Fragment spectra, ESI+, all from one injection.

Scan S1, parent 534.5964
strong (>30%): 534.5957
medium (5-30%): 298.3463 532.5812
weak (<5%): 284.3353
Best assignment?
Tentative composition C37H76N+. Elutes at 12.1 min.

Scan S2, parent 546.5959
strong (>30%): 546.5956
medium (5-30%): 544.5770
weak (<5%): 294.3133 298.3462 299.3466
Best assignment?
Likely formula C38H76N ([M]+, ion C38H76N+). Elutes at 12.1 min.

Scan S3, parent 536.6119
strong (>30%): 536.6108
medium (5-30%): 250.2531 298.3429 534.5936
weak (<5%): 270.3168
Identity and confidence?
Composition C37H78N+; not identified further. Elutes at 12.5 min.

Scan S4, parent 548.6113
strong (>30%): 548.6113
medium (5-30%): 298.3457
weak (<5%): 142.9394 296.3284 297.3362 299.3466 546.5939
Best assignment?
[M]+ of C38H78N; a weak lead is dimethyl-[(Z)-octadec-9-enyl]-octadecylazanium, CCCCCCCCC=CCCCCCCCC[N+](C)(C)CCCCCCCCCCCCCCCCCC or something close to it. Elutes at 12.6 min.
Annotated peaks: 548.6113 precursor | 298.3457 C20H44N+ | 296.3284 C20H42N+
Chance of each structure for C38H78N [M]+: 0.59 dimethyl-[(Z)-octadec-9-enyl]-octadecylazanium, CCCCCCCCC=CCCCCCCCC[N+](C)(C)CCCCCCCCCCCCCCCCCC | 0.41 not listed

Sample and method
Source given for the study: Homo sapiens
Mass spectrometer: maXis
This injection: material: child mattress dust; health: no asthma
Data set: Mattress Dust
MassIVE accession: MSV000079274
